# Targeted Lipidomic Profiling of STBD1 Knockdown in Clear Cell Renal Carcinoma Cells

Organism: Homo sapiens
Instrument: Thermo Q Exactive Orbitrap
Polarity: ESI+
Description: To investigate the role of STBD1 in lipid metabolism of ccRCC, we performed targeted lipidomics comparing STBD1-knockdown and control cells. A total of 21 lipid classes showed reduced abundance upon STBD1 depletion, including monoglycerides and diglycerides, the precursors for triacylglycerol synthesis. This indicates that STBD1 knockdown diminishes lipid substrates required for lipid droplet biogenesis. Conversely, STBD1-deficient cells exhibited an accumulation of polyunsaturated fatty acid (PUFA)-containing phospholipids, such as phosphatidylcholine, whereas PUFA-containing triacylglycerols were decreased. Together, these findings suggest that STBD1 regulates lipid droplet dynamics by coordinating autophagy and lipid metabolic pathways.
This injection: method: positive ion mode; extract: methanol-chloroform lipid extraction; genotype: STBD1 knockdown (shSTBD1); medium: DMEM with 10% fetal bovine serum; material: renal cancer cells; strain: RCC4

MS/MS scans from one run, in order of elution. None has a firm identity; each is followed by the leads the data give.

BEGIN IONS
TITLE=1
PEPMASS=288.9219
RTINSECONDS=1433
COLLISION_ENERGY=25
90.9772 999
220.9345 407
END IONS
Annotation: Likely inorganic or metal-containing ion. A better scan would help confirm this.

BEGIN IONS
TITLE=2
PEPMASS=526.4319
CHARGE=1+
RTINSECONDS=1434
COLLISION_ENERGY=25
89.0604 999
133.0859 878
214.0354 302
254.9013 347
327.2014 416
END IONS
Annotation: Ion formula probably C27H60NO8+.
Ranked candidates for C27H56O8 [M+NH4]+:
- CCCCCCCCCCCCCOCCOCCOCCOCCOCCOCCOCCO: 0.12
- none of these: 0.88

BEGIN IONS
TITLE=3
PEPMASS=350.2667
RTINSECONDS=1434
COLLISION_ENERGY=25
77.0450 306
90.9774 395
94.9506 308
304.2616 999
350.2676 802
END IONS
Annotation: Ion formula probably C19H37NNaO3+.

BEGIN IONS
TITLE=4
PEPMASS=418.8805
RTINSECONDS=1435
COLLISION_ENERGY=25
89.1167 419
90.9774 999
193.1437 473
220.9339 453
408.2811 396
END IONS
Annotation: Likely inorganic or metal-containing ion. A better scan would help confirm this.

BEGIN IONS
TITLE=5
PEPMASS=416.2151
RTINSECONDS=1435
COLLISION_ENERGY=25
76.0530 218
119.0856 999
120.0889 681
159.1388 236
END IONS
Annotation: Ion formula probably C24H31O6+. What was isolated is the M+1 isotope of that ion.

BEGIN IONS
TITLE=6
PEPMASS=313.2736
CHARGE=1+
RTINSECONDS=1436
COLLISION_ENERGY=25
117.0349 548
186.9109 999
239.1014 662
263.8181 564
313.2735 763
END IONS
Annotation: Ion formula probably C19H37O3+. A better scan would help confirm this. Much of the strong signal is not assigned to this ion. The spectrum may be mixed.

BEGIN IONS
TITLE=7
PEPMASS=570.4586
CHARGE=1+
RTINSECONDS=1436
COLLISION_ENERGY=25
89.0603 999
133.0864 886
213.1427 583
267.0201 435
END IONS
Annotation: Likely formula C29H60O9 ([M+NH4]+, ion C29H64NO9+). Likely class: Organooxygen compounds. A better scan would help confirm this.
Annotated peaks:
- 133.0864 = C6H13O3+
- 89.0603 = C4H9O2+
Ranked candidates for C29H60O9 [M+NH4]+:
- CCCCCCCCCCCCCOCCOCCOCCOCCOCCOCCOCCOCCO: 0.29
- CC(C)CCCCCCCCCCOCCOCCOCCOCCOCCOCCOCCOCCO: 0.04
- CCCCCCCCCCCCOCC(C)OCCOCCOCCOCCOCCOCCOCCO: 0.03
- none of these: 0.64

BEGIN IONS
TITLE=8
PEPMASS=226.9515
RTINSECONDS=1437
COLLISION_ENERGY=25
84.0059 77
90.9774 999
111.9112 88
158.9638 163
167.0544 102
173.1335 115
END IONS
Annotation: Reads as salt cluster ion (C3HO4F3Na3+).

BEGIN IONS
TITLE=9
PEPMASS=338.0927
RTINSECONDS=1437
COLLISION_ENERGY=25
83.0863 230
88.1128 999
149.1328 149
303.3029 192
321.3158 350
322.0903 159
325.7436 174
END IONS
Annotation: Small ions: 88.1128 C5H14N+, 83.0863 C6H11+. The spectrum may be mixed.

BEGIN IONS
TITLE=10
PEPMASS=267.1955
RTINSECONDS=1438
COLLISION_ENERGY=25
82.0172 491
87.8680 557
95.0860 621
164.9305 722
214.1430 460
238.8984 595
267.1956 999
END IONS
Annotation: The ion is C16H27O3+. A better scan would help confirm this.

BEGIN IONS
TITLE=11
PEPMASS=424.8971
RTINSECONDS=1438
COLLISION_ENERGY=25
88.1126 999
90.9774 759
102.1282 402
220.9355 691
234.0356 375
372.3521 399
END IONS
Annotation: Likely inorganic or metal-containing ion. The spectrum may be mixed.

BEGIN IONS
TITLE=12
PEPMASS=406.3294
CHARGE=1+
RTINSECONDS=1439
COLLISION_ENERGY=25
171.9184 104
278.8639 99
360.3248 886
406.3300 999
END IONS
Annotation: Ion formula probably C23H45NNaO3+.
Annotated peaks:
- 406.3300 = C23H45NNaO3+ precursor
- 360.3248 = C22H43NNaO+
Ranked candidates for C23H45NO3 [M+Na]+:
- 11-(dodecanoylamino)undecanoic acid, CCCCCCCCCCCC(=O)NCCCCCCCCCCC(=O)O: 0.06
- Serinolamide A, CCCCCCCCCCCCCC=CCCC(=O)N(C)C(CO)COC: 0.04
- none of these: 0.90

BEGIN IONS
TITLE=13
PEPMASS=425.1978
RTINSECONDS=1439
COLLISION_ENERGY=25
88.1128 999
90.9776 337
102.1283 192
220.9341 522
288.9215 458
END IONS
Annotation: Small ions: 102.1283 C6H16N+, 88.1128 C5H14N+. The spectrum may be mixed.

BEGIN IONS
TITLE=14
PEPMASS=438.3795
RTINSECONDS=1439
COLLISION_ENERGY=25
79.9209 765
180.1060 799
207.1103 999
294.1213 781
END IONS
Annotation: The ion is C23H52NO6+. A better scan would help confirm this.

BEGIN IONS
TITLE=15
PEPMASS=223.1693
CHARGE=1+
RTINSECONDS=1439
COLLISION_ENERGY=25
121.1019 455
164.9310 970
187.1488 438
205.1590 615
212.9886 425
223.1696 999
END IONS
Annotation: Ion formula probably C14H23O2+.
Annotated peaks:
- 223.1696 = C14H23O2+ precursor
- 205.1590 = C14H21O+
- 187.1488 = C14H19+
- 121.1019 = C9H13+
Ranked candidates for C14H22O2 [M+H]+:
- 2-ethenyl-2,6,6-trimethyl-1-oxaspiro[4.5]decan-10-one, C=CC1(C)CCC2(O1)C(=O)CCCC2(C)C: 0.12
- 5-[(4-propan-2-ylcyclohexen-1-yl)methyl]oxolan-2-one, CC(C)C1CC=C(CC2CCC(=O)O2)CC1: 0.07
- 15-oxabicyclo[10.2.1]pentadec-12-en-6-one, O=C1CCCCCC2=CCC(CCCC1)O2: 0.06
- R-cucujolide V, CC1CCCC=CCC=CCCCC(=O)O1: 0.05
- none of these: 0.70

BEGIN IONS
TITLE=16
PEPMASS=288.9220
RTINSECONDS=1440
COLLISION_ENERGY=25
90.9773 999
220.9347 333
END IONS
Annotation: Likely inorganic or metal-containing ion.
